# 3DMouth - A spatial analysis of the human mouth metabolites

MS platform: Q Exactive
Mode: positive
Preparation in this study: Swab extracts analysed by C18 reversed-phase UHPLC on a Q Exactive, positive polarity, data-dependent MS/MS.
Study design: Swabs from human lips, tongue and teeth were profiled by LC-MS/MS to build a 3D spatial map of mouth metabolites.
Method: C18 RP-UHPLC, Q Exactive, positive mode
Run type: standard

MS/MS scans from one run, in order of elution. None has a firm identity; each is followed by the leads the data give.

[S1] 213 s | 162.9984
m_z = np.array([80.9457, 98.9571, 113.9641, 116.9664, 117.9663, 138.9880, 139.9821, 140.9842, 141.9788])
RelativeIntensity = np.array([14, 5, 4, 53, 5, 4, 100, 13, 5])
Likely inorganic or metal-containing ion.

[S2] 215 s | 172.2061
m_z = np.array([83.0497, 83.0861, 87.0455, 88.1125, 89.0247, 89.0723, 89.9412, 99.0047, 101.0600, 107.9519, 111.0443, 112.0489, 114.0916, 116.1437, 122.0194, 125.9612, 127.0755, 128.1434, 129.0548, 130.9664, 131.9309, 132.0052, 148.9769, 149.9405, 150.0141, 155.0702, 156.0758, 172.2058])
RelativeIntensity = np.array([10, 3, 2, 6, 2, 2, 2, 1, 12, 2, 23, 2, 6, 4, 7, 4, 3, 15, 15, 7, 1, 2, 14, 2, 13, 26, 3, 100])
Ion formula probably C11H26N+. This spectrum alone may not be enough to confirm it.

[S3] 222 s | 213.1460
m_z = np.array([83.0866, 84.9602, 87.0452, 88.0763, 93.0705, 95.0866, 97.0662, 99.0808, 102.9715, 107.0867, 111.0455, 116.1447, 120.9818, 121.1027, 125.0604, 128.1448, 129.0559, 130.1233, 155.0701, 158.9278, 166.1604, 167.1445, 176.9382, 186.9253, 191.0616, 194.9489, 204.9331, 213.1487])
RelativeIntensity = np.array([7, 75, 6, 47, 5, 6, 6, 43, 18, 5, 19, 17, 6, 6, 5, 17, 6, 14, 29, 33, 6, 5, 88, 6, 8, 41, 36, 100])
No formula scored well. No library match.

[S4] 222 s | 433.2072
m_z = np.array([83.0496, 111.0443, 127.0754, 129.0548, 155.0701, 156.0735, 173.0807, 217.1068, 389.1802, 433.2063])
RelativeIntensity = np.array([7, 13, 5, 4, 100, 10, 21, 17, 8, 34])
[M+H]+ of C20H32O10; best candidate, uncertain: 1,4,7,14,17,20-hexaoxacyclohexacosane-8,13,21,26-tetrone, O=C1CCCCC(=O)OCCOCCOC(=O)CCCCC(=O)OCCOCCO1.
Peak assignments: 433.2063 C20H33O10+ precursor; 389.1802 C18H29O9+ loss of C2H4O; 217.1068 C10H17O5+; 173.0807 C8H13O4+; 155.0701 C8H11O3+; 129.0548 C6H9O3+; 127.0754 C7H11O2+; 111.0443 C6H7O2+; 83.0496 C5H7O+
Chance of each structure for C20H32O10 [M+H]+: 67% 1,4,7,14,17,20-hexaoxacyclohexacosane-8,13,21,26-tetrone, O=C1CCCCC(=O)OCCOCCOC(=O)CCCCC(=O)OCCOCCO1; 33% something else

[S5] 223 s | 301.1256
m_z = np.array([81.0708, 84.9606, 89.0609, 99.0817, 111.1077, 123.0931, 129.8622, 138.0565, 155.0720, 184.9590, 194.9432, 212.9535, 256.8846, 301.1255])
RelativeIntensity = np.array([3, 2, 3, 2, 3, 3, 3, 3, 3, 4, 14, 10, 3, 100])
Ion formula probably C12H22NaO7+. Another ion of the same compound would help confirm this.

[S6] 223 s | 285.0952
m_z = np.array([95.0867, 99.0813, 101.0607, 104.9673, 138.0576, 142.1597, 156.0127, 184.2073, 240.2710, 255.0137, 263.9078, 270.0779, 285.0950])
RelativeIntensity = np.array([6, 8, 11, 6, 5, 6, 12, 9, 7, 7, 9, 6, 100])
Ion formula probably C11H18NaO7+. Another ion of the same compound would help confirm this.

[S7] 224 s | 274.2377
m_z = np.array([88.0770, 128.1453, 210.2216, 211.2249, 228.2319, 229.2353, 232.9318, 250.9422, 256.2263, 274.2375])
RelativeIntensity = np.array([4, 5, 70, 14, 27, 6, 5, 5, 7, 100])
Ion C15H32NO3+, likely [M+H]+ of C15H31NO3; structure open. A better scan would help confirm this.
Peak assignments: 274.2375 C15H32NO3+ precursor; 256.2263 C15H30NO2+ loss of H2O; 228.2319 C14H30NO+ loss of CH2O2; 210.2216 C14H28N+ loss of CH2O2 + H2O; 128.1453 C8H18N+; 88.0770 C4H10NO+

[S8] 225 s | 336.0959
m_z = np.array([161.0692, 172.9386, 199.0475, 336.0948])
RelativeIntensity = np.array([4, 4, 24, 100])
Ion C16H15N3NaO4+, likely [M+Na]+ of C16H15N3O4; structure open. A better scan would help confirm this.
Peak assignments: 336.0948 C16H15N3NaO4+ precursor; 199.0475 C9H8N2NaO2+; 161.0692 C7H10N2NaO+

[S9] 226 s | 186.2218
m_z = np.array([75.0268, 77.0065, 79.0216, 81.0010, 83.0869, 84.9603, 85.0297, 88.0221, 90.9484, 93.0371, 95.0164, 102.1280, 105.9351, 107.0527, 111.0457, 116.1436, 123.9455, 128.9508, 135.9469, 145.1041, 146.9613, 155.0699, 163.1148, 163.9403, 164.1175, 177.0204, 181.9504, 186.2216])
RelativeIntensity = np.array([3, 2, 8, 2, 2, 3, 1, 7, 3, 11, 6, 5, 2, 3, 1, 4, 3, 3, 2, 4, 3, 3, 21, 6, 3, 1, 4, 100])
Ion formula probably C12H28N+. Possibly formed in the source.

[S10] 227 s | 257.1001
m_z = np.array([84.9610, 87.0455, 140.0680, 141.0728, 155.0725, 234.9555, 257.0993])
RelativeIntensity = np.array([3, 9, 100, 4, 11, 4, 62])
Ion formula C10H18NaO6+; adduct and structure open. Another ion of the same compound would help confirm this.

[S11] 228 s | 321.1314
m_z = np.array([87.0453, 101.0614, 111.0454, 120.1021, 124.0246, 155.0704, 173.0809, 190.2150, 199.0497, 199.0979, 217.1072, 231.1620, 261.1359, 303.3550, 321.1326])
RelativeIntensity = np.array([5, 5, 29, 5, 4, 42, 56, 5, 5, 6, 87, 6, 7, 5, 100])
Low-mass fragments fit 120.1021 C5H14NO2+, 101.0614 C5H9O2+, 87.0453 C4H7O2+. Formula candidates: C12H21N2O8+ 0.12. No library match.

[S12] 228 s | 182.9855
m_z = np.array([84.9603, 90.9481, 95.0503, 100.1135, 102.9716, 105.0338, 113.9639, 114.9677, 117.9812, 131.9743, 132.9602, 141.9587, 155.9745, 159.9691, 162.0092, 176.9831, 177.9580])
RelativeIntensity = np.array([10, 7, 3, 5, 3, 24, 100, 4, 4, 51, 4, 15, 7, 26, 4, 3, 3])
Likely inorganic or metal-containing ion.

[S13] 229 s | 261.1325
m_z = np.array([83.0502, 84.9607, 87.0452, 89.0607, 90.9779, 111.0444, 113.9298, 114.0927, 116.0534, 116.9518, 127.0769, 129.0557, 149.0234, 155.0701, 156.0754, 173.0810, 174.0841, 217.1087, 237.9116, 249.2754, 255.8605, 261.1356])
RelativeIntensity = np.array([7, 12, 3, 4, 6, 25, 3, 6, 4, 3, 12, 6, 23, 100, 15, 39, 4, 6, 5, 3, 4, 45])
Probably not a sample metabolite as such: magnesium adduct ion, MgC12H19N3O2+.

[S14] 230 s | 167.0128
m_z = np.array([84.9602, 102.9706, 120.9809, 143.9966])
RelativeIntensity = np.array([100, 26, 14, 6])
Likely inorganic or metal-containing ion.

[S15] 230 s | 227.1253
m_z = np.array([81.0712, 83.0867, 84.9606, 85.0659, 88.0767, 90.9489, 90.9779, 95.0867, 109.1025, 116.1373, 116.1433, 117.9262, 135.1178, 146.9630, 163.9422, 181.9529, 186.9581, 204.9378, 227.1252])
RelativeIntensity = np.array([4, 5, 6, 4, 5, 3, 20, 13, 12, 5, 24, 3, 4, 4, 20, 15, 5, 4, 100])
Likely inorganic or metal-containing ion. A better scan would help confirm this.

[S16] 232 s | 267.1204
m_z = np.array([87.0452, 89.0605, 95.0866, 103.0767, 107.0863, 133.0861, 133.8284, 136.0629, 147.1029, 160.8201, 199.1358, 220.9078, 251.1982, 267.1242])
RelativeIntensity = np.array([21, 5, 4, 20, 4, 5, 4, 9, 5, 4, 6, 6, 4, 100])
Low-mass fragments fit 107.0863 C8H11+, 95.0866 C7H11+, 89.0605 C4H9O2+, 87.0452 C4H7O2+. No formula scored well. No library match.

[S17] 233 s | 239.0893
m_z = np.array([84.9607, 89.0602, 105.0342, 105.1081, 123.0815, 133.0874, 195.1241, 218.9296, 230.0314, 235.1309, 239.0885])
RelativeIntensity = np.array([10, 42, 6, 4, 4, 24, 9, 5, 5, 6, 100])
[M+Na]+ of C10H16O5; best candidate, uncertain: Lactone G (AA-DEG), O=C1CCCCC(=O)OCCOCCO1. Another ion of the same compound would help confirm this.
Peak assignments: 239.0885 C10H16NaO5+ precursor; 133.0874 C6H13O3+; 123.0815 C8H11O+; 105.0342 C7H5O+; 89.0602 C4H9O2+

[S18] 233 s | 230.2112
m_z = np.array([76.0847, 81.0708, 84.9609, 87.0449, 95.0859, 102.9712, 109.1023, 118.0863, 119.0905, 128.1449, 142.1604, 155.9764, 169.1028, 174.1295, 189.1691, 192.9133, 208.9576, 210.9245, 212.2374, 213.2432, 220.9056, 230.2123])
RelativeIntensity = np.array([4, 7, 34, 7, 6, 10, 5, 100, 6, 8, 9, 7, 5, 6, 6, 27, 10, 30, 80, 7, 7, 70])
Ion C13H28NO2+, likely [M+H]+ of C13H27NO2; structure open.

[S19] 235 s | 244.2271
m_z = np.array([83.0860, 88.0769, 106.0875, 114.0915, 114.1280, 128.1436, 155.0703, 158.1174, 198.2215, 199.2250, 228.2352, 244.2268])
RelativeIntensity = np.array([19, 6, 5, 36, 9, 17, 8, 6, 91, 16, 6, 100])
Ion C14H30NO2+, likely [M+H]+ of C14H29NO2; structure open. A better scan would help confirm this.
Peak assignments: 244.2268 C14H30NO2+ precursor; 198.2215 C13H28N+ loss of CH2O2; 158.1174 C8H16NO2+ loss of C6H14; 128.1436 C8H18N+; 114.1280 C7H16N+; 114.0915 C6H12NO+; 106.0875 C4H12NO2+; 88.0769 C4H10NO+; 83.0860 C6H11+
